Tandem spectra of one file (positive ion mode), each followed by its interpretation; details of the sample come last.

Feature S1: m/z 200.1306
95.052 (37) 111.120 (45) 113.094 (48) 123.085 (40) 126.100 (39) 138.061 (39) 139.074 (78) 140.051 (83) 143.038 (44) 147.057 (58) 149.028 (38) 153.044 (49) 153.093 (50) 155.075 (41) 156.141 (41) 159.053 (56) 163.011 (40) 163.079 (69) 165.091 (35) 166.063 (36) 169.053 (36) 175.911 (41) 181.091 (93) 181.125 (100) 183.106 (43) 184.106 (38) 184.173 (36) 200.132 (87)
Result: Mass differences fit CO2 to 156.141. Fragments with one fitting formula: 156.141 C9H18NO+. No formula scored well. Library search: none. Retention 117 s.

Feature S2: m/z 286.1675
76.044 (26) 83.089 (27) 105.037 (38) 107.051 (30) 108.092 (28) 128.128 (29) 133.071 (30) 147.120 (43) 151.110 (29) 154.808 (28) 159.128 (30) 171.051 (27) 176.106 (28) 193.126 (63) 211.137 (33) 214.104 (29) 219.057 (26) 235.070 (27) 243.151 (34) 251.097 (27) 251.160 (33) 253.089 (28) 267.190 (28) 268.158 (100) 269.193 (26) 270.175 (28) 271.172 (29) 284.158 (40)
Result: Mass differences fit H2O to 268.158, C2H5NO2 to 211.137, C8H13NO5 to 83.089. No formula scored well. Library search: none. Retention 128 s.

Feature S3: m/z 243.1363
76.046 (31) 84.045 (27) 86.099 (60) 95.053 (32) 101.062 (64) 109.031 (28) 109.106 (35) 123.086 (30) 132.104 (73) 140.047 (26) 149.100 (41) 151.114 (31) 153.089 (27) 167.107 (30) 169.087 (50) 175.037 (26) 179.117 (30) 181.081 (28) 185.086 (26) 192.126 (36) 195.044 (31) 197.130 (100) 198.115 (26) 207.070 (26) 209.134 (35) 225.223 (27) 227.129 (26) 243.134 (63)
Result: Best ion formula, uncertain: C11H19N2O4+. A better scan would help confirm this. Retention 130 s.

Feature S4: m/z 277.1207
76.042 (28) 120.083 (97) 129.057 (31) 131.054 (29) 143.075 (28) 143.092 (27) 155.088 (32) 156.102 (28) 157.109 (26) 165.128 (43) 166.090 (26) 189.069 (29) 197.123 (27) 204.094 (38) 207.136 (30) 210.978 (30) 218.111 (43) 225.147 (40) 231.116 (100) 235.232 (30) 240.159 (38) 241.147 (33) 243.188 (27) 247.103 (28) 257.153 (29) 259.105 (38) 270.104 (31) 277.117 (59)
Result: Best ion formula, uncertain: C14H17N2O4+. Retention 153 s.

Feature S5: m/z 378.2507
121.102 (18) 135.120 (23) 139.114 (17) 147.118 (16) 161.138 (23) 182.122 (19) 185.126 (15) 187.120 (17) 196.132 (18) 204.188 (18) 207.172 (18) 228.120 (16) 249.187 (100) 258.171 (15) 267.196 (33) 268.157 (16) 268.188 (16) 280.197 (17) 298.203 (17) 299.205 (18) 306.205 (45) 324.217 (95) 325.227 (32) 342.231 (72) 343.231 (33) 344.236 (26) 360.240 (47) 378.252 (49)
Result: Best ion formula, uncertain: C18H36NO7+. (p = 0.57). Retention 159 s.
Fragment ions: m/z 378.252 C18H36NO7+ (precursor); m/z 360.240 C18H34NO6+; m/z 342.231 C18H32NO5+; m/z 298.203 C16H28NO4+; m/z 267.196 C16H27O3+; m/z 258.171 C13H24NO4+; m/z 249.187 C16H25O2+; m/z 147.118 C11H15+; m/z 139.114 C9H15O+; m/z 121.102 C9H13+

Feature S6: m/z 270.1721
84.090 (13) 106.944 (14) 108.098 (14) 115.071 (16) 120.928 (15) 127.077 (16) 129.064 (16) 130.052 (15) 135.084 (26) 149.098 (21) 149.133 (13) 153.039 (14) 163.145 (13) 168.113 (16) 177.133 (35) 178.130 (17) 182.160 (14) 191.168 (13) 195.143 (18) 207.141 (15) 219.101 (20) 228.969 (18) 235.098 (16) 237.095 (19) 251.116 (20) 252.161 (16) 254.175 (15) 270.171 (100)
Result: Best ion formula, uncertain: C14H24NO4+. Much of the strong signal is not assigned to this ion. Retention 161 s.

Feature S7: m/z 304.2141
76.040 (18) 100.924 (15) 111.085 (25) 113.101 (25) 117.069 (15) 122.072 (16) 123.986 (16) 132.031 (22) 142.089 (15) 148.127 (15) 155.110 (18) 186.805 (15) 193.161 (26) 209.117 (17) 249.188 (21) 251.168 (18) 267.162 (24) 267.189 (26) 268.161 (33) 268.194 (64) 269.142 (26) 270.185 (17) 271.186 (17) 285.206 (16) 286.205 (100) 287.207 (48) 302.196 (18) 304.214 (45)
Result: Best ion formula, uncertain: C15H30NO5+. Retention 180 s.

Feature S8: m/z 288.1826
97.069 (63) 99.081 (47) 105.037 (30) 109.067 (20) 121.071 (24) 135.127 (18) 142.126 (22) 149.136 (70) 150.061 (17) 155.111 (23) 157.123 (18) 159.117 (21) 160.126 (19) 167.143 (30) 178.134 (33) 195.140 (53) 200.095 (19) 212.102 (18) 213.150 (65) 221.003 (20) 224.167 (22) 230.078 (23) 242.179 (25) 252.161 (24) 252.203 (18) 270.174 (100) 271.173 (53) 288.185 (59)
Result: C14H26NO5+; most likely C14H25NO5 as [M+H]+. No structure assigned. Retention 194 s.

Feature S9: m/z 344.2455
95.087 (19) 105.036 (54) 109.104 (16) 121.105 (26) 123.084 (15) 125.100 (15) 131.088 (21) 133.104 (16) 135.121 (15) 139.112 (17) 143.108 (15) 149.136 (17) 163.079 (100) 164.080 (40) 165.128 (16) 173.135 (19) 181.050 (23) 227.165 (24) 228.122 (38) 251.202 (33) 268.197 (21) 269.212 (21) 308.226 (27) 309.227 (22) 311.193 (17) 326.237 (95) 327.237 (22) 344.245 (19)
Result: Best ion formula, uncertain: C18H34NO5+. Retention 200 s.

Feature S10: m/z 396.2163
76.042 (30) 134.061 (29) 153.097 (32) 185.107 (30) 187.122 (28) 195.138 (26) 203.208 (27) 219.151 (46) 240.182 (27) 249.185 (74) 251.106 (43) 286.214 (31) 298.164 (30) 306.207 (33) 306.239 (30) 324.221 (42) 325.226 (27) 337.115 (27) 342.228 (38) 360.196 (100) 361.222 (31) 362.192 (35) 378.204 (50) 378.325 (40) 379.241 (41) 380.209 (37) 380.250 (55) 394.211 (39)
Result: Mass differences fit H2O to 378.204, 2 H2O to 360.196. No formula scored well. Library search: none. Retention 204 s.

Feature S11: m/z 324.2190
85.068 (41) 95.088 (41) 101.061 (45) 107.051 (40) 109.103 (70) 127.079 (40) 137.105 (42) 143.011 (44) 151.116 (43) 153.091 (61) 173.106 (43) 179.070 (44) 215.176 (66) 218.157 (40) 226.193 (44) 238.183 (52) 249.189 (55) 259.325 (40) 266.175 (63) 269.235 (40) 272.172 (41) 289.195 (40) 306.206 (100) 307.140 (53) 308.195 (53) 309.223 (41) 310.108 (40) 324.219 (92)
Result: Best ion formula, uncertain: C18H30NO4+. Retention 209 s.

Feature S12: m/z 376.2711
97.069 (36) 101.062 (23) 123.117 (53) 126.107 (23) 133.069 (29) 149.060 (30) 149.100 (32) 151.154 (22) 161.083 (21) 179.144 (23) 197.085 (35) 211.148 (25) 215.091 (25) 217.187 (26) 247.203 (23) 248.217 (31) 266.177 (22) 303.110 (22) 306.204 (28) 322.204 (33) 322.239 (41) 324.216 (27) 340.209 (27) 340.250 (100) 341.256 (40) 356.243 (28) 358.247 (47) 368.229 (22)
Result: Best ion formula, uncertain: C19H38NO6+. A better scan would help confirm this. Retention 210 s.

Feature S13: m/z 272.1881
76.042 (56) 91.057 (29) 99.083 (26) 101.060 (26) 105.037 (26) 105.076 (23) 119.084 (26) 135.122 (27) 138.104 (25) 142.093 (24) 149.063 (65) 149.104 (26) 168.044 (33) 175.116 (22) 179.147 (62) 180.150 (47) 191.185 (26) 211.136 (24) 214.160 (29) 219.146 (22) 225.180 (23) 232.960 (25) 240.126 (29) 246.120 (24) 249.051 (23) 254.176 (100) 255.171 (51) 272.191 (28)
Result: Best ion formula, uncertain: C14H26NO4+. Much of the strong signal is not assigned to this ion. Retention 212 s.

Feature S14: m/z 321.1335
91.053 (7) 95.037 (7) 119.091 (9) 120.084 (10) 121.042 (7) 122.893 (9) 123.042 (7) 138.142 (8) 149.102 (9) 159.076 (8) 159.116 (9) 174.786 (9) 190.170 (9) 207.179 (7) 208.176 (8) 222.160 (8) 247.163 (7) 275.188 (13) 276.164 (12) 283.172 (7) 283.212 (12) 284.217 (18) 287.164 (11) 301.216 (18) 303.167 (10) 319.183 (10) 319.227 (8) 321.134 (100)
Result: Best ion formula, uncertain: C17H21O6+. The call may need more than this one scan. Retention 215 s.

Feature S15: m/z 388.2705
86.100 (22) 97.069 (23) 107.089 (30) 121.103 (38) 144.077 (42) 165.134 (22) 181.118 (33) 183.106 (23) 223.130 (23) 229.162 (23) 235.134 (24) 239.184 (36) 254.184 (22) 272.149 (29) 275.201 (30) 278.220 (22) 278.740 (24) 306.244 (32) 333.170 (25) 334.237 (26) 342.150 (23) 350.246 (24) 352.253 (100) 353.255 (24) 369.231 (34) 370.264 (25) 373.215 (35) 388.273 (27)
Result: Mass differences fit 3 H2O to 334.237. Fragments with one fitting formula: 121.103 C9H13+. No formula scored well. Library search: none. Retention 215 s.

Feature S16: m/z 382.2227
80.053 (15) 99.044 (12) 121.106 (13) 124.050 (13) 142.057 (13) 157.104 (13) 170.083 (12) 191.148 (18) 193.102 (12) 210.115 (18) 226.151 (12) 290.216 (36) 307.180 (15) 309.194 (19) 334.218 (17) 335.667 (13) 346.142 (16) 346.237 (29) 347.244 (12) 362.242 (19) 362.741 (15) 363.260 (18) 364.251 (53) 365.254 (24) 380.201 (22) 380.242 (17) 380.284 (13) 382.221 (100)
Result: Mass differences fit CH4S to 334.218. No formula scored well. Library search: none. Retention 215 s.

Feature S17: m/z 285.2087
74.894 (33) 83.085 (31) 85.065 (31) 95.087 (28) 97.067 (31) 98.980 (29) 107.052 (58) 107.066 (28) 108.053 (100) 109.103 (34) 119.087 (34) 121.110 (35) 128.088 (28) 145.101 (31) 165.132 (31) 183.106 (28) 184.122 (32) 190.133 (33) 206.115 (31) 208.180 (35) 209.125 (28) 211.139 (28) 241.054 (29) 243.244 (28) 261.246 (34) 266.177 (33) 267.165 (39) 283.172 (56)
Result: Fragments with one fitting formula: 109.103 C8H13+, 95.087 C7H11+, 83.085 C6H11+. No formula scored well. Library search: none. Retention 218 s.

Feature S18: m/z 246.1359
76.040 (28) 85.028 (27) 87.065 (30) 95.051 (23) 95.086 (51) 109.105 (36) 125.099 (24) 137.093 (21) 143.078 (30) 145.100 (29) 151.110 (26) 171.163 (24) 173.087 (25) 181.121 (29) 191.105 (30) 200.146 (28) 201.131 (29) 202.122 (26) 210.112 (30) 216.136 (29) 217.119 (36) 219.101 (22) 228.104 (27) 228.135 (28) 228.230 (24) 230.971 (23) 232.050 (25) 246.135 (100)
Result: Fragments with one fitting formula: 76.040 C2H6NO2+. No formula scored well. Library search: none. Retention 222 s.

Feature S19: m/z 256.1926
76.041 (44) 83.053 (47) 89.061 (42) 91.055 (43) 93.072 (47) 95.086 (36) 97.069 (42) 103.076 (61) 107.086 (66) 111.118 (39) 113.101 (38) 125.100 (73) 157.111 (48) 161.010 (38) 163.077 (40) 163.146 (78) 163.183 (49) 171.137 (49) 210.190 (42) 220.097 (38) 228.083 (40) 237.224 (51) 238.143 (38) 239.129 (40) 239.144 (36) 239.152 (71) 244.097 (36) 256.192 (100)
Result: Best ion formula, uncertain: C14H26NO3+. Retention 225 s.

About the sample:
Species: Homo sapiens
MS platform: maXis
Preparation in this study: Swab samples, reversed-phase C18 column, positive ion mode LC-MS on a maXis qTOF instrument.
Method: C18 column, positive mode, maXis
Material: swab, ear
Title: Surferbiome Morocco
Tags: surferbiome, americangut
MassIVE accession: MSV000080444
